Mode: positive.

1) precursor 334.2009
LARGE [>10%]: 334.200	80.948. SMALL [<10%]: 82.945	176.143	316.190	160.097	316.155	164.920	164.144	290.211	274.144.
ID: Low-mass fragments fit 160.097 C7H14NO3+. No formula scored well. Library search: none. RT 0.7 min.

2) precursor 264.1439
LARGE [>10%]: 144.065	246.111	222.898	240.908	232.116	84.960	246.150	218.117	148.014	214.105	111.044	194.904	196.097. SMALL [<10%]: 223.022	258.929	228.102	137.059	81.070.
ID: Likely inorganic or metal-containing ion. A better scan would help confirm this. RT 0.8 min.

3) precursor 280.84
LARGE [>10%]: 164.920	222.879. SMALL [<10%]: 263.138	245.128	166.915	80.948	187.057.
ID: Likely inorganic or metal-containing ion. RT 0.7 min.

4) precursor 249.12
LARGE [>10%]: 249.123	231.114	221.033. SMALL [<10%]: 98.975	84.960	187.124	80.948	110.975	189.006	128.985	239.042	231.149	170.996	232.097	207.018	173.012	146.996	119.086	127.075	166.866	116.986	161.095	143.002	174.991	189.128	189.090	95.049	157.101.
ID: Low-mass fragments fit 127.075 C7H11O2+, 119.086 C9H11+, 95.049 C6H7O+. No formula scored well. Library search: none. RT 0.8 min.

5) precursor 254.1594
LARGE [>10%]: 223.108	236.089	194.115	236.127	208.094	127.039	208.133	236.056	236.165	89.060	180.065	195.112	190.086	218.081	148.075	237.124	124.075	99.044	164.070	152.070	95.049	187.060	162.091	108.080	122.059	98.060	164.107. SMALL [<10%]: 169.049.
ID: Low-mass fragments fit 89.060 C4H9O2+. Commonly read as 89.060 (polyethylene glycol unit), though other structures fit. No formula scored well. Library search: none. RT 0.9 min.

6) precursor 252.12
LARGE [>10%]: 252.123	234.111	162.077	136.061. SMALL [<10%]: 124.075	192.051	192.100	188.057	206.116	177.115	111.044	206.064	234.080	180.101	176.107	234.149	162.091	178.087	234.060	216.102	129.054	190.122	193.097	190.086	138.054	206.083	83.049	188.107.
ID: Low-mass fragments fit 136.061 C5H6N5+, 124.075 C7H10NO+, 111.044 C6H7O2+, 83.049 C5H7O+. Commonly read as 136.061 (protonated adenine), though other structures fit. No formula scored well. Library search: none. RT 0.9 min.

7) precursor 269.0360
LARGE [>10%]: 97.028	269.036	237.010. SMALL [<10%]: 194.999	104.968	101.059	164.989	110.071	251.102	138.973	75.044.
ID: No formula scored well. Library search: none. RT 0.9 min.

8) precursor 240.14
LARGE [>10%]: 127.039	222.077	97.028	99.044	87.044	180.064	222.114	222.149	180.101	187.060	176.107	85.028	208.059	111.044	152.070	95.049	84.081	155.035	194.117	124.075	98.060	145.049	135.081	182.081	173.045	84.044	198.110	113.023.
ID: Low-mass fragments fit 135.081 C9H11O+, 98.060 C5H8NO+, 95.049 C6H7O+, 84.081 C5H10N+, 84.044 C4H6NO+. Commonly read as 84.081 (lysine or pipecolate immonium), 84.044 (glutamate or glutamine fragment), though other structures fit. No formula scored well. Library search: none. RT 0.8 min.

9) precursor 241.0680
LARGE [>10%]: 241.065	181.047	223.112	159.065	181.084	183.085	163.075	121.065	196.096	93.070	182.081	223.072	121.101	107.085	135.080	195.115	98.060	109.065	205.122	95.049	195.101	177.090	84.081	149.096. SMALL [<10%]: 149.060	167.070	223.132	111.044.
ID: Low-mass fragments fit 111.044 C6H7O2+, 109.065 C7H9O+, 98.060 C5H8NO+, 95.049 C6H7O+. No formula scored well. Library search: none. RT 0.9 min.

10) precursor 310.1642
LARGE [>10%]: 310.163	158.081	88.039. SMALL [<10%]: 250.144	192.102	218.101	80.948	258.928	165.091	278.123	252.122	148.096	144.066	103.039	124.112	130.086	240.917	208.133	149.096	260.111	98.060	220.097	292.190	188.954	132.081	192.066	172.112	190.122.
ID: Low-mass fragments fit 158.081 C7H12NO3+, 149.096 C10H13O+, 148.096 C6H14NO3+, 144.066 C6H10NO3+, 130.086 C6H12NO2+, 124.112 C8H14N+, 103.039 C4H7O3+, 88.039 C3H6NO2+. No formula scored well. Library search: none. RT 0.8 min.

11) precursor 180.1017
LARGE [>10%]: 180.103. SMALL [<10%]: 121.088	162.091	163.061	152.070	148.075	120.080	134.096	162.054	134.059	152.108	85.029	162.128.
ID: Low-mass fragments fit 152.108 C9H14NO+, 152.070 C8H10NO2+, 134.096 C9H12N+, 120.080 C8H10N+, 85.029 C4H5O2+. Commonly read as 120.080 (phenylalanine immonium), though other structures fit. No formula scored well. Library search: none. RT 0.9 min.

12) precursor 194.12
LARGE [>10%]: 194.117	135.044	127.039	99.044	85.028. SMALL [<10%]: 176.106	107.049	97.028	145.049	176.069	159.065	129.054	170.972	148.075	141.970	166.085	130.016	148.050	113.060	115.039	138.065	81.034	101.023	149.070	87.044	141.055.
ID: No formula scored well. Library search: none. RT 0.9 min.

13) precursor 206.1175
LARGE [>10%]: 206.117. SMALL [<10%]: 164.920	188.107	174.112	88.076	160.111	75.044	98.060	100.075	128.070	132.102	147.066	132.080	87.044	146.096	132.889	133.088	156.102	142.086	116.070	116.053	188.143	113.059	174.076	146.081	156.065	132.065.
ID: Low-mass fragments fit 160.111 C11H14N+, 146.096 C10H12N+, 132.080 C9H10N+, 128.070 C6H10NO2+, 98.060 C5H8NO+, 88.076 C4H10NO+, 87.044 C4H7O2+, 75.044 C3H7O2+. No formula scored well. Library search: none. RT 0.7 min.

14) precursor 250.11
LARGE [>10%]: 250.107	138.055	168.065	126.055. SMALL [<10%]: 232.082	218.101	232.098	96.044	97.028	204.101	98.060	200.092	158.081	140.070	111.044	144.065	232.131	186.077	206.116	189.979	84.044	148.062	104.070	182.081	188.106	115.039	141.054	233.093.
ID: Low-mass fragments fit 158.081 C7H12NO3+, 144.065 C6H10NO3+, 98.060 C5H8NO+. No formula scored well. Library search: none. RT 0.9 min.

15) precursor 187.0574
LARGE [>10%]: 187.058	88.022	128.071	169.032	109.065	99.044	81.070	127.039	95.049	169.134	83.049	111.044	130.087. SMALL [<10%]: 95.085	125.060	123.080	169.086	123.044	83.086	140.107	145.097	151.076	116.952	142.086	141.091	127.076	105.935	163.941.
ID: No formula scored well. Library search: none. RT 0.9 min.

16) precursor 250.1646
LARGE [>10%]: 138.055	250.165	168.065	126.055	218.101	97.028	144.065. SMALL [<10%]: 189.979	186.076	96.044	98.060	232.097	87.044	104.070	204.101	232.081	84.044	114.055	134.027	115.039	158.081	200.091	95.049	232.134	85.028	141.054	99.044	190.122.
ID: Low-mass fragments fit 104.070 C4H10NO2+, 87.044 C4H7O2+. No formula scored well. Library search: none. RT 0.9 min.

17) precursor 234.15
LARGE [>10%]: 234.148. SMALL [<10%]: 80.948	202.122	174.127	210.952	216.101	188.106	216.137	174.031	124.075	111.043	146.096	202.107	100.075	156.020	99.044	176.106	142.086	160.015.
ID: Low-mass fragments fit 174.127 C12H16N+, 146.096 C10H12N+, 142.086 C7H12NO2+, 124.075 C7H10NO+. No formula scored well. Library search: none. RT 0.8 min.

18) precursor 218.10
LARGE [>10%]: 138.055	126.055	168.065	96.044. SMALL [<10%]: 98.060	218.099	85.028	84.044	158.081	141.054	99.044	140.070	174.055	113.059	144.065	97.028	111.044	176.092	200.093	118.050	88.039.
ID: No formula scored well. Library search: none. RT 0.9 min.

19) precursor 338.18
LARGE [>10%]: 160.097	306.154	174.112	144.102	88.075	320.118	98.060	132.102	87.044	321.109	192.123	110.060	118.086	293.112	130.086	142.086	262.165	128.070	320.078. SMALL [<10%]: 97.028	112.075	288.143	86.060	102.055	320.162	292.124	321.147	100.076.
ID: Low-mass fragments fit 174.112 C8H16NO3+, 160.097 C7H14NO3+, 144.102 C7H14NO2+, 132.102 C6H14NO2+, 110.060 C6H8NO+, 98.060 C5H8NO+, 88.075 C4H10NO+, 87.044 C4H7O2+. No formula scored well. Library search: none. RT 0.9 min.
